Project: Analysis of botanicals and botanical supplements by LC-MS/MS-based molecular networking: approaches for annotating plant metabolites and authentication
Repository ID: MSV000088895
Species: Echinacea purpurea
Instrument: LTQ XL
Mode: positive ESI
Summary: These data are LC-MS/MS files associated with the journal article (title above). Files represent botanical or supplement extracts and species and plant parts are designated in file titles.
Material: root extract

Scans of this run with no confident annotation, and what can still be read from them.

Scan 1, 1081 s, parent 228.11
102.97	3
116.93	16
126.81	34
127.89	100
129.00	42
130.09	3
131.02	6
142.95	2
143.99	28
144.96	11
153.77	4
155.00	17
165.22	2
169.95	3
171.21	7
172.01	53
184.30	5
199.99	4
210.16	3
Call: Ion formula probably C13H14N3O+. The call may need more than this one scan.

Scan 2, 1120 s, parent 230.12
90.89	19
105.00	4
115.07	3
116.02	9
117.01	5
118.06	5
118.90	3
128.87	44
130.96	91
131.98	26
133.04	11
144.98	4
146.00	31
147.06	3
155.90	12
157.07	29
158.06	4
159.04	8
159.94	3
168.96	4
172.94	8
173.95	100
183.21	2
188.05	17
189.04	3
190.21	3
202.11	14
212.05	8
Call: Ion formula probably C11H20NO2S+. The call may need more than this one scan.

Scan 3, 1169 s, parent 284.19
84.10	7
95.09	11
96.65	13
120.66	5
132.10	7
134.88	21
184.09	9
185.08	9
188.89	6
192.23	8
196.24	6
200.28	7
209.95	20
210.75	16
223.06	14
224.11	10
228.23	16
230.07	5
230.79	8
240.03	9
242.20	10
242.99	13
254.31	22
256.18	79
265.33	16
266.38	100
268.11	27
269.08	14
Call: Ion formula probably C15H26NO4+. The call may need more than this one scan.

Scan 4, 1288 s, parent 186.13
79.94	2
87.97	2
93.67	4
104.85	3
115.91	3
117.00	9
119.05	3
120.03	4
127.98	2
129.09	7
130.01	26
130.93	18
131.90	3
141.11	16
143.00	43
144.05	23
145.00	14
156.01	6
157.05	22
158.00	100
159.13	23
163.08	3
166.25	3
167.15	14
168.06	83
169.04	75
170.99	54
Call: Ion formula probably C13H16N+. The call may need more than this one scan.

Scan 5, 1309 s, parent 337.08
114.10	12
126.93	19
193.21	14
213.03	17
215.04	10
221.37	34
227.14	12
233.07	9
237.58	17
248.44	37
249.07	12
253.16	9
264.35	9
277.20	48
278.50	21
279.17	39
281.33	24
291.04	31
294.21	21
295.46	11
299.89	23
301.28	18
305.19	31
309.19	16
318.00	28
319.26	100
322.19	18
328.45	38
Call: Ion formula probably C11H18N2O8P+. The call may need more than this one scan.

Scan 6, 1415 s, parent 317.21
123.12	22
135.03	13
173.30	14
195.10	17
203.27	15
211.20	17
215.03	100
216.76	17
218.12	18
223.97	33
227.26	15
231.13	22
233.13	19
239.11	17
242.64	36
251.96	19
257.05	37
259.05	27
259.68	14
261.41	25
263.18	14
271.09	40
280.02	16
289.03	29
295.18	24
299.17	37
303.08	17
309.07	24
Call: Ion formula probably C18H30NaO3+. The call may need more than this one scan.

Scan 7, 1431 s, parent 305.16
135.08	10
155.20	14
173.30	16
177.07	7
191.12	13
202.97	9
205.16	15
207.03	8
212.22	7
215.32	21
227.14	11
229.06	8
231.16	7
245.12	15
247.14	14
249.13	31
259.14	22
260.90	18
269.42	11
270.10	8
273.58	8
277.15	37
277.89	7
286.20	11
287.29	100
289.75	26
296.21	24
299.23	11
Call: Ion formula probably C12H26NaO7+. The call may need more than this one scan.
